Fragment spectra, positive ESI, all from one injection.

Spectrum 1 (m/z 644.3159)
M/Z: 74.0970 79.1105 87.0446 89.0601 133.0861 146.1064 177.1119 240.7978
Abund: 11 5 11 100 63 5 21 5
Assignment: Tentatively O=S(=O)(O)OCCOCCOCCOCCOCCOCCOCCOCCOCCOCCOCCOCCO (C24H50O16S, [M+NH4]+). This scan alone may not settle the call. Confidence 0.58. Observed at 4.0 min.
Fragment ions: 87.0446: C4H7O2+; 89.0601: C4H9O2+; 133.0861: C6H13O3+; 177.1119: C8H17O4+
Candidates for C24H50O16S [M+NH4]+, with the chance of each: O=S(=O)(O)OCCOCCOCCOCCOCCOCCOCCOCCOCCOCCOCCOCCO, p=0.58; none of these, p=0.42

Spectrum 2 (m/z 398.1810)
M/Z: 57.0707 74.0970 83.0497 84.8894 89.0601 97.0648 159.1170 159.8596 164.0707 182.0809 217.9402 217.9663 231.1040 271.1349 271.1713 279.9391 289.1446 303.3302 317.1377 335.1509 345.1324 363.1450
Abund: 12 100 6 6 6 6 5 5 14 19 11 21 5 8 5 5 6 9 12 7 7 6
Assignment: Ion formula probably C19H28NO8+. Confidence 0.81. Observed at 4.3 min.
Fragment ions: 57.0707: C4H9+; 74.0970: C4H12N+; 83.0497: C5H7O+; 89.0601: C4H9O2+; 97.0648: C6H9O+; 159.1170: C12H15+; 164.0707: C9H10NO2+; 182.0809: C9H12NO3+; 289.1446: C17H21O4+ loss of C2H7NO4; 363.1450: C19H23O7+ loss of H2O + NH3

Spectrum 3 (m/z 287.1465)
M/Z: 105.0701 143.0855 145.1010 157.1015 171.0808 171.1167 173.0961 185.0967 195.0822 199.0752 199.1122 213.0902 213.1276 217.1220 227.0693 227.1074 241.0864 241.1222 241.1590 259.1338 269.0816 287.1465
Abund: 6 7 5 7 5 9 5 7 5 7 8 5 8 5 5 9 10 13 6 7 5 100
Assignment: Ion formula C12H24NaO6+; adduct and structure open. Another ion of the same compound would help confirm this. Observed at 4.2 min.

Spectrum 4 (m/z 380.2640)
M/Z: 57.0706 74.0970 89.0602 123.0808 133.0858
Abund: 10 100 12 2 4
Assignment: Ion formula probably C18H38NO7+. Confidence 0.68. Observed at 4.3 min.
Fragment ions: 57.0706: C4H9+; 74.0970: C4H12N+; 89.0602: C4H9O2+

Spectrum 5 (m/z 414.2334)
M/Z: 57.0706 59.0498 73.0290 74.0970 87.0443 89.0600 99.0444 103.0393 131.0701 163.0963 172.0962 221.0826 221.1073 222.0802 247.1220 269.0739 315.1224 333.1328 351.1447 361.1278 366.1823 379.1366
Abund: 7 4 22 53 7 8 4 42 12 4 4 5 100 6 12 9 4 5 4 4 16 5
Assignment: Small ions: 131.0701 C6H11O3+, 103.0393 C4H7O3+, 89.0600 C4H9O2+, 87.0443 C4H7O2+. No confident formula. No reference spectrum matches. Observed at 4.1 min.

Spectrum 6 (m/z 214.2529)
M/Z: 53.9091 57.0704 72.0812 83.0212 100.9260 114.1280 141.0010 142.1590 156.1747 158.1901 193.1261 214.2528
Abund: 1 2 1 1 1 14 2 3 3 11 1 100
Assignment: Likely tributyl(ethyl)azanium, CCCC[N+](CC)(CCCC)CCCC (C14H32N, [M]+). Confidence 0.71. Observed at 4.2 min.
Fragment ions: 57.0704: C4H9+ (piece *CCCC); 72.0812: C4H10N+ loss of C10H22; 114.1280: C7H16N+ loss of C7H16; 142.1590: C9H20N+ loss of C5H12; 156.1747: C10H22N+ loss of C4H10; 158.1901: C10H24N+ loss of C4H8; 214.2528: C14H32N+ precursor
Candidates for C14H32N [M]+, with the chance of each: tributyl(ethyl)azanium, CCCC[N+](CC)(CCCC)CCCC, p=0.71; none of these, p=0.29

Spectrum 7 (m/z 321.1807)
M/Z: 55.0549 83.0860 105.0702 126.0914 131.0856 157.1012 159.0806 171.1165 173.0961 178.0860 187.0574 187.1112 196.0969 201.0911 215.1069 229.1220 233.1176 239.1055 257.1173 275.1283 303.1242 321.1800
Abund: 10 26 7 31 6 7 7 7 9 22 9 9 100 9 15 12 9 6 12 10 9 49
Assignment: Ion formula probably C17H25N2O4+. This scan alone may not settle the call. Confidence 0.79. Observed at 4.3 min.
Fragment ions: 55.0549: C4H7+; 83.0860: C6H11+; 105.0702: C8H9+; 126.0914: C7H12NO+ loss of C10H13NO3; 131.0856: C10H11+ loss of C7H14N2O4; 157.1012: C12H13+ loss of C5H12N2O4; 159.0806: C11H11O+ loss of C6H14N2O3; 171.1165: C13H15+ loss of C4H10N2O4; 173.0961: C12H13O+ loss of C5H12N2O3; 178.0860: C10H12NO2+ loss of C7H13NO2; 187.1112: C13H15O+ loss of C4H10N2O3; 196.0969: C10H14NO3+ loss of C7H11NO; 201.0911: C13H13O2+ loss of C4H12N2O2; 215.1069: C14H15O2+ loss of C3H10N2O2; 229.1220: C15H17O2+ loss of C2H8N2O2; 233.1176: C14H17O3+ loss of C3H8N2O; 257.1173: C16H17O3+ loss of CH8N2O; 275.1283: C16H19O4+ loss of CH6N2; 321.1800: C17H25N2O4+ precursor

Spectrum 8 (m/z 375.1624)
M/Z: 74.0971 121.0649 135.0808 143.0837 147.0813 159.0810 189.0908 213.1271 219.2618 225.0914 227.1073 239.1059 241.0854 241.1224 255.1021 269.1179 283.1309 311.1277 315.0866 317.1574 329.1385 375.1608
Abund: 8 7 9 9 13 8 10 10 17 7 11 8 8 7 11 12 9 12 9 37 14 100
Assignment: Small ions: 135.0808 C9H11O+, 121.0649 C8H9O+. No confident formula. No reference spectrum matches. Observed at 4.2 min.

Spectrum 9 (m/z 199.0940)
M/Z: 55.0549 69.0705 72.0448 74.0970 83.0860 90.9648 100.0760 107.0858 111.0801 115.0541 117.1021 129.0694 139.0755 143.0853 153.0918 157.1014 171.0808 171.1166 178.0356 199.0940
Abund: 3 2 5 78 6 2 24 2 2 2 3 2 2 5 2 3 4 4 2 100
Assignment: Ion formula C8H16NaO4+; adduct and structure open. Another ion of the same compound would help confirm this. Observed at 4.3 min.

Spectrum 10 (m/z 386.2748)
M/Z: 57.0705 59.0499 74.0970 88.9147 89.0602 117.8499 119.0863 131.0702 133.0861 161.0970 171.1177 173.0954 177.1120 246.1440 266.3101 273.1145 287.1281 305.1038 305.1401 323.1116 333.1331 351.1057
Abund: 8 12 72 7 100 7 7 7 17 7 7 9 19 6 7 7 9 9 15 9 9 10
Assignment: Ion formula probably C17H40NO8+. Confidence 0.53. Observed at 4.0 min.
Fragment ions: 57.0705: C4H9+; 59.0499: C3H7O+; 89.0602: C4H9O2+; 119.0863: C9H11+; 131.0702: C6H11O3+; 133.0861: C6H13O3+; 161.0970: C11H13O+; 171.1177: C13H15+; 173.0954: C12H13O+; 177.1120: C8H17O4+

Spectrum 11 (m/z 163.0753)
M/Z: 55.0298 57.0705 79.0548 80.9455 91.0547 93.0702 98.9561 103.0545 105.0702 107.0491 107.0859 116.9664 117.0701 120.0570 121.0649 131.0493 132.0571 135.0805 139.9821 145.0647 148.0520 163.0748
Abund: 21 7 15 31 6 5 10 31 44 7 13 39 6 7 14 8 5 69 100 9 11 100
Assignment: Ion formula C10H11O2+; adduct and structure open. Possibly formed in the source. Confidence 1.00. Observed at 4.1 min.
Fragment ions: 79.0548: C6H7+ loss of C4H4O2; 91.0547: C7H7+ loss of C3H4O2; 93.0702: C7H9+ loss of C3H2O2; 103.0545: C8H7+ loss of C2H4O2; 105.0702: C8H9+ loss of C2H2O2; 107.0491: C7H7O+ loss of C3H4O; 107.0859: C8H11+ loss of C2O2; 117.0701: C9H9+ loss of CH2O2; 121.0649: C8H9O+ loss of C2H2O; 131.0493: C9H7O+ loss of CH4O; 135.0805: C9H11O+ loss of CO; 145.0647: C10H9O+ loss of H2O; 148.0520: C9H8O2+•; 163.0748: C10H11O2+ precursor

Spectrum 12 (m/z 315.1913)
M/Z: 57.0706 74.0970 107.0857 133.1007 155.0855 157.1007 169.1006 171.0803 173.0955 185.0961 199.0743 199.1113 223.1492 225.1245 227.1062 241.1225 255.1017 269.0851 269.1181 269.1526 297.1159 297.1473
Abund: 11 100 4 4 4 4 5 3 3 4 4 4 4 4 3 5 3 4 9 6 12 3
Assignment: Small ions: 74.0970 C4H12N+. Candidate ion formulas, none certain: C15H27N2O5+, score 0.18. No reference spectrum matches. Observed at 4.1 min.

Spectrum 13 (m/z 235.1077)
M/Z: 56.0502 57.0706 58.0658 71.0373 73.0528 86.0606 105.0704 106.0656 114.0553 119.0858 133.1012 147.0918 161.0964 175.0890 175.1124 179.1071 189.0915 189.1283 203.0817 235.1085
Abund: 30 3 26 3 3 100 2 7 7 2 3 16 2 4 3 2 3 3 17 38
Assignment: C12H15N2O3+; most likely C12H14N2O3 as [M+H]+. No structure assigned. Confidence 0.75. Observed at 4.2 min.
Fragment ions: 56.0502: C3H6N+ loss of C9H9NO3; 58.0658: C3H8N+ loss of C9H7NO3; 86.0606: C4H8NO+ loss of C8H7NO2; 106.0656: C7H8N+ loss of C5H7NO3; 114.0553: C5H8NO2+ loss of C7H7NO; 147.0918: C9H11N2+ loss of C3H4O3; 203.0817: C11H11N2O2+ loss of CH4O; 235.1085: C12H15N2O3+ precursor

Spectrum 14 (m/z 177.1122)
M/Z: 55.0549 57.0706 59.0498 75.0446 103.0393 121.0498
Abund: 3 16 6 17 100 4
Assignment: Likely (2-butoxyethoxy)acetic acid, CCCCOCCOCC(=O)O (C8H16O4, [M+H]+). Likely class: Carboxylic acids and derivatives. Confidence 0.72. Observed at 4.4 min.
Fragment ions: 57.0706: C4H9+ (piece *CCCC); 59.0498: C3H7O+ loss of C5H10O3; 75.0446: C3H7O2+ loss of C5H10O2; 103.0393: C4H7O3+ (piece *CCOCC(=O)O)
Candidates for C8H16O4 [M+H]+, with the chance of each: (2-butoxyethoxy)acetic acid, CCCCOCCOCC(=O)O, p=0.72; none of these, p=0.28

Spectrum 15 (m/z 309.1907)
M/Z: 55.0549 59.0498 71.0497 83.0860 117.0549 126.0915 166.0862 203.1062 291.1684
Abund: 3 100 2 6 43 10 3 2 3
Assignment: C14H29O7+; most likely C14H28O7 as [M+H]+. No structure assigned. Confidence 0.87. Observed at 4.2 min.
Fragment ions: 59.0498: C3H7O+; 83.0860: C6H11+; 117.0549: C5H9O3+ loss of C9H20O4
Candidates for C14H28O7 [M+H]+, with the chance of each: CC(CO)OCC(C)OCC(C)OCC(C)OCC(=O)O, p=0.22; CC(O)COC(C)COC(C)COC(C)COC(=O)CO (in silico), p=0.07; none of these, p=0.71

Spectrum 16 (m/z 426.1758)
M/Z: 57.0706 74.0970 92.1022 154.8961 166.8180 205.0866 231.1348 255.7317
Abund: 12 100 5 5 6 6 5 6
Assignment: Ion formula probably C20H28NO9+. Confidence 0.51. Observed at 4.2 min.
Fragment ions: 57.0706: C4H9+; 205.0866: C12H13O3+

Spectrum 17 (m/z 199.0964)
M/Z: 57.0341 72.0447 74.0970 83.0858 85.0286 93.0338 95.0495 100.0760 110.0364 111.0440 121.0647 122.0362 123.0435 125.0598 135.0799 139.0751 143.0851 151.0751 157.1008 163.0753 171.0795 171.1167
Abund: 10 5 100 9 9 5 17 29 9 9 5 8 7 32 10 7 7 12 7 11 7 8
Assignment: Ion formula C10H15O4+; adduct and structure open. Some main peaks are unassigned, so the spectrum may be mixed. Observed at 4.1 min.

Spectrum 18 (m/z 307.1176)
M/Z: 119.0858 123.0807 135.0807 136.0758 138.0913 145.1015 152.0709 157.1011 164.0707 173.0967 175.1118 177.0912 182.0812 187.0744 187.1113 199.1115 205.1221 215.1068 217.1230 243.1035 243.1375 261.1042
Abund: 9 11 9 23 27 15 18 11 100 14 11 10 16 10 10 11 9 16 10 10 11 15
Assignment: Small ions: 157.1011 C12H13+, 152.0709 C8H10NO2+, 145.1015 C11H13+, 138.0913 C8H12NO+, 136.0758 C8H10NO+, 135.0807 C9H11O+, 123.0807 C8H11O+, 119.0858 C9H11+. Possible markers: 136.0758 (tyrosine immonium). No confident formula. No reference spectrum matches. Observed at 4.1 min.

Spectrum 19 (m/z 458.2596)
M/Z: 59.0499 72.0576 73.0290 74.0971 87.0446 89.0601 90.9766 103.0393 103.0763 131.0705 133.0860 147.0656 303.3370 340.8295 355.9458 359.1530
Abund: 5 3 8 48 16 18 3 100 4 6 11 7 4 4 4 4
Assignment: Ion formula probably C19H40NO11+. Confidence 0.81. Observed at 4.3 min.
Fragment ions: 59.0499: C3H7O+; 73.0290: C3H5O2+; 87.0446: C4H7O2+; 89.0601: C4H9O2+; 103.0393: C4H7O3+; 103.0763: C5H11O2+; 131.0705: C6H11O3+; 133.0860: C6H13O3+; 147.0656: C6H11O4+

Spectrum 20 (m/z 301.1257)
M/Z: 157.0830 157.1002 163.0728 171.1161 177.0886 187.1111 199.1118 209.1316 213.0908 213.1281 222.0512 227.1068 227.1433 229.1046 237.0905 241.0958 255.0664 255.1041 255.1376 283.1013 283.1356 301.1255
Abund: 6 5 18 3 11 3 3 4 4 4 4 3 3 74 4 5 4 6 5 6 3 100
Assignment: Ion formula probably C12H22NaO7+. Confidence 0.63. Observed at 4.2 min.
Fragment ions: 157.0830: C6H14NaO3+ loss of C6H8O4; 163.0728: C8H12NaO2+ loss of C4H10O5; 177.0886: C9H14NaO2+ loss of C3H8O5; 229.1046: C9H18NaO5+ loss of C3H4O2; 301.1255: C12H22NaO7+ precursor

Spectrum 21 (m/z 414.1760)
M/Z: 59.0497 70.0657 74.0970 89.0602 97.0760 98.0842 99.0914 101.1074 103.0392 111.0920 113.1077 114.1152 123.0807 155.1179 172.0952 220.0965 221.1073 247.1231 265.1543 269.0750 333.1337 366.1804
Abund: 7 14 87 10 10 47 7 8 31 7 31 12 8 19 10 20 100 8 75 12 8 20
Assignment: Small ions: 155.1179 C8H15N2O+, 123.0807 C8H11O+, 113.1077 C6H13N2+, 111.0920 C6H11N2+, 103.0392 C4H7O3+, 101.1074 C5H13N2+, 99.0914 C5H11N2+, 97.0760 C5H9N2+, 89.0602 C4H9O2+, 59.0497 C3H7O+. No confident formula. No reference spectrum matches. Observed at 4.2 min.

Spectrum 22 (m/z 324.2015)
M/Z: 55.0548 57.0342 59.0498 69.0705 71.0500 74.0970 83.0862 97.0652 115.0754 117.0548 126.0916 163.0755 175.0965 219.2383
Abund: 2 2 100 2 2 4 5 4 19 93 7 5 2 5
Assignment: C14H30NO7+; most likely C14H26O7 as [M+NH4]+. No structure assigned. Confidence 0.82. Observed at 4.3 min.
Fragment ions: 59.0498: C3H7O+; 83.0862: C6H11+; 97.0652: C6H9O+; 115.0754: C6H11O2+; 117.0548: C5H9O3+; 163.0755: C10H11O2+ loss of C4H19NO5

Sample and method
Source given for the study: environmental samples
Instrument: Q Exactive HF
Preparation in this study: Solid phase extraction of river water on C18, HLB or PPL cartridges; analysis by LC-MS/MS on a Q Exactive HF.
Extract: PPL solid phase extraction
Material: river water dissolved organic matter
Study: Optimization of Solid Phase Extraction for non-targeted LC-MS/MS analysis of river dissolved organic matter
